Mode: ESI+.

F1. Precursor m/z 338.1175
95.0521(262)
95.0894(488)
105.0368(869)
109.0699(294)
111.0849(303)
138.0976(564)
149.0637(538) "C4H7F2N4+"
149.1012(256)
179.0094(326)
192.1747(291)
197.0203(614)
215.0275(999)
267.0589(444)
285.0705(247)
336.3022(584)
338.1168(855) "C16H15F2N5Na+ (precursor)"
Result: Tentative composition C16H15F2N5Na+. A better scan would help confirm this. Confidence 0.66. Eluted at 323 s.
Possible structures for C16H15F2N5 [M+Na]+ (probability): Nc1cnn2ccc(N3CCCC3c3cc(F)ccc3F)nc12: 0.36; something else: 0.64

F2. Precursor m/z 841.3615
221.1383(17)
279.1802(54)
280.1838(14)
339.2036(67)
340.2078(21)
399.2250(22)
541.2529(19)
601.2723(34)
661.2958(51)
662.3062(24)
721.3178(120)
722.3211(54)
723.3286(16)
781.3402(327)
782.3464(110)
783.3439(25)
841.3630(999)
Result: Mass differences fit C2H4O2 to 781.3402, C6H12O6 to 661.2958. No formula scored well. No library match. Eluted at 343 s.

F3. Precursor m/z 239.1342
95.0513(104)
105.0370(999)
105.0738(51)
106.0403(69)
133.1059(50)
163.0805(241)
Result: Candidate ion formulas, none certain: C10H23O4S+ 0.12. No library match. Eluted at 329 s.

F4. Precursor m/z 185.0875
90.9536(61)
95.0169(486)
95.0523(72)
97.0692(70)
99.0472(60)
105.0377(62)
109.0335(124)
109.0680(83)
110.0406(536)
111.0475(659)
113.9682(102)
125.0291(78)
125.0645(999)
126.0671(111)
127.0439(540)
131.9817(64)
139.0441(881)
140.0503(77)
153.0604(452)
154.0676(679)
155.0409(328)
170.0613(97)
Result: Mass differences fit CH4O to 153.0604, C2H6O to 139.0441. No formula scored well. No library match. Eluted at 152 s.

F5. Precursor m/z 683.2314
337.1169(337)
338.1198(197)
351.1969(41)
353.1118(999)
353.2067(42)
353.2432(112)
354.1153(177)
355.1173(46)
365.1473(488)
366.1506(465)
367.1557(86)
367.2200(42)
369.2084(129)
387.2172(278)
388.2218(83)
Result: Candidate ion formulas, none certain: C30H39N2O16+ 0.11. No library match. Eluted at 311 s.

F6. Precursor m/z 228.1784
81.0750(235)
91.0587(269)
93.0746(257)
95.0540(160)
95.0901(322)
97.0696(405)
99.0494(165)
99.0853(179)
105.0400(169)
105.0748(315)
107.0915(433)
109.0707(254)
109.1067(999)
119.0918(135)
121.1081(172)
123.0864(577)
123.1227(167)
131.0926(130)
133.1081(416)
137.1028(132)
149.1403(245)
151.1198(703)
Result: Low-mass fragments fit 149.1403 C5H17N4O+. No formula scored well. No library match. Eluted at 201 s.

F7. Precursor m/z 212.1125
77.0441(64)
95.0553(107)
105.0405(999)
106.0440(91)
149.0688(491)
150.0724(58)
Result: Candidate ion formulas, none certain: C7H18NO6+ 0.19. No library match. Eluted at 224 s.

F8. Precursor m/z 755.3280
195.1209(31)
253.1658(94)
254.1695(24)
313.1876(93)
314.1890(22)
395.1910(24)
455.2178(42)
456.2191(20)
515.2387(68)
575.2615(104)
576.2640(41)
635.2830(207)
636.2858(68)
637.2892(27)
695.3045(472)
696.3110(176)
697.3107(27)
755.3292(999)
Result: Mass differences fit C2H4O2 to 695.3045, C6H12O6 to 575.2615. No formula scored well. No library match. Eluted at 330 s.

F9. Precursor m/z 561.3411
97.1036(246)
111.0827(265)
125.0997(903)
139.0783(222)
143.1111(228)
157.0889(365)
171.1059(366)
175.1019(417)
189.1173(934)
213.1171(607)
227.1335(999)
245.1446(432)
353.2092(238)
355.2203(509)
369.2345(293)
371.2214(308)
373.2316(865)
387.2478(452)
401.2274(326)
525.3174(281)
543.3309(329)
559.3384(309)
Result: Mass differences fit H2O to 543.3309, 2 H2O to 525.3174. No formula scored well. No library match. Eluted at 333 s.

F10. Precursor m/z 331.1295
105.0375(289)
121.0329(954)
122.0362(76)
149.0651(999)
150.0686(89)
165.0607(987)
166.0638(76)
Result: Candidate ion formulas, none certain: C18H17F2N2O2+ 0.72. If right, neutral C18H16F2N2O2, [M+H]+. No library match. Eluted at 309 s.

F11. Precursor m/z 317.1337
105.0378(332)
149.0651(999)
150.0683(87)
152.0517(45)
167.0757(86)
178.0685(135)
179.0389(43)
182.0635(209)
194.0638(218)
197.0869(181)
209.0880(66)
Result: Tentative composition C18H19O5+. The selected precursor is its M+2 isotope peak. Eluted at 152 s.

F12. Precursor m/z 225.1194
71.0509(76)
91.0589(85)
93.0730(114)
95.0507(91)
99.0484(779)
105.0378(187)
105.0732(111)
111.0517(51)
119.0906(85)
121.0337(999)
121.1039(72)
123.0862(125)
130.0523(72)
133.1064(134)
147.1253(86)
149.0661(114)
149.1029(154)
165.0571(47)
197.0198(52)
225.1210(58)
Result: Low-mass fragments fit 147.1253 C5H15N4O+. No formula scored well. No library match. Eluted at 182 s.

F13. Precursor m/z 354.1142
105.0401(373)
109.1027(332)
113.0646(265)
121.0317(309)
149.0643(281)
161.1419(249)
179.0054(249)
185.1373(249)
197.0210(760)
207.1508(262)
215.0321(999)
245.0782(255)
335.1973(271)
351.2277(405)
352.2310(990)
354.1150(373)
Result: Likely metal adduct ion. A better scan would help confirm this. Confidence 0.69. Eluted at 311 s.

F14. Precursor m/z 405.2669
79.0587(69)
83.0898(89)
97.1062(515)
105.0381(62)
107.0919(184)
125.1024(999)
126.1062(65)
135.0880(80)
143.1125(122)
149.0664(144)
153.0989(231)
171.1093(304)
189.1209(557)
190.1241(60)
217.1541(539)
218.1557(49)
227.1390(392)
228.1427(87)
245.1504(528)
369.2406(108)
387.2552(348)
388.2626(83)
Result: Tentative composition C24H37O5+. A better scan would help confirm this. Much of the strong signal is not assigned to this ion. Eluted at 282 s.

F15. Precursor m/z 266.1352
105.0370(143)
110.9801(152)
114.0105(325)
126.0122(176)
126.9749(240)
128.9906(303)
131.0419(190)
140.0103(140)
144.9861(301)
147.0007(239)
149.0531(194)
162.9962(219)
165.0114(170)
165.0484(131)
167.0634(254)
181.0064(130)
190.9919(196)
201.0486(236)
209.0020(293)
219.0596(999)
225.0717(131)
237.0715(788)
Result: No formula scored well. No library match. Eluted at 327 s.

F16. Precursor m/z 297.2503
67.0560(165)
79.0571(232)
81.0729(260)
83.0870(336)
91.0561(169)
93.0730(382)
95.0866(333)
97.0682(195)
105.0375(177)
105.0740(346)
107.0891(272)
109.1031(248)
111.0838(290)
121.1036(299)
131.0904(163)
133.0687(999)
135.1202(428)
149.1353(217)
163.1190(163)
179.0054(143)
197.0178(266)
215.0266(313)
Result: Low-mass fragments fit 95.0866 C7H11+, 83.0870 C6H11+, 67.0560 C5H7+. No formula scored well. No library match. Eluted at 331 s.

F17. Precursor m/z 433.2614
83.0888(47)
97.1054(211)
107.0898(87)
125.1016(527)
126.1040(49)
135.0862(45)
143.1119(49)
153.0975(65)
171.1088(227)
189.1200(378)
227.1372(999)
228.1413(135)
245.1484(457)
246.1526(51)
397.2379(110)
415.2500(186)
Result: Mass differences fit H2O to 415.2500, 2 H2O to 397.2379. No formula scored well. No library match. Eluted at 293 s.

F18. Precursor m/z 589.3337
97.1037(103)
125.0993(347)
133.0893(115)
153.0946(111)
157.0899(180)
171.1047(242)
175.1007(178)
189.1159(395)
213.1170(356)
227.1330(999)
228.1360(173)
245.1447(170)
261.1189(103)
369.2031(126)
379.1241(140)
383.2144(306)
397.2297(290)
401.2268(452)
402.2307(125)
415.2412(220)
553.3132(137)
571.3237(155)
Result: Mass differences fit H2O to 571.3237, 2 H2O to 553.3132. No formula scored well. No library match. Eluted at 339 s.

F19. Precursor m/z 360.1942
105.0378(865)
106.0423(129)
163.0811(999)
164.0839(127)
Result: Tentative composition C19H26N3O4+. A better scan would help confirm this. Much of the strong signal is not assigned to this ion. Eluted at 166 s.

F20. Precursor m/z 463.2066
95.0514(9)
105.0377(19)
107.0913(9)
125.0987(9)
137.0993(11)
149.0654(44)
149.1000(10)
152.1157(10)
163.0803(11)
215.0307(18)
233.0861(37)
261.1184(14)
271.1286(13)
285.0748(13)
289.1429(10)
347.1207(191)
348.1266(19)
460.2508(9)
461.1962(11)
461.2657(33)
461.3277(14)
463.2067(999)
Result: No formula scored well. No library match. Eluted at 320 s.

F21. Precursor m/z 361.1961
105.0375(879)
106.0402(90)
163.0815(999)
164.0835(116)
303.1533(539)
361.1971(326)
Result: Tentative composition C19H26N3O4+. The selected precursor is its M+1 isotope peak. Eluted at 164 s.

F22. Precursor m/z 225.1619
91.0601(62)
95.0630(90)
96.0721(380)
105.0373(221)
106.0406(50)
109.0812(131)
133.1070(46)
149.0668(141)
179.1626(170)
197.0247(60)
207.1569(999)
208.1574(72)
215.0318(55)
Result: Tentative composition C12H21N2O2+. A better scan would help confirm this. Much of the strong signal is not assigned to this ion. Eluted at 166 s.

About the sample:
Source: Homo sapiens
MS platform: maXis
Study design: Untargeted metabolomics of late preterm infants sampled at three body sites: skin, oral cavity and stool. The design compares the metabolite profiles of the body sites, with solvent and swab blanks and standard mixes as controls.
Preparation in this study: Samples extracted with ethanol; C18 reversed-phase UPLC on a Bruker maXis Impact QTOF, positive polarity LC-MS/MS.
Clinical group: healthy late preterm infant
Method: C18 RP-UPLC maXis Impact positive mode
Material: oral cavity swab
Keywords: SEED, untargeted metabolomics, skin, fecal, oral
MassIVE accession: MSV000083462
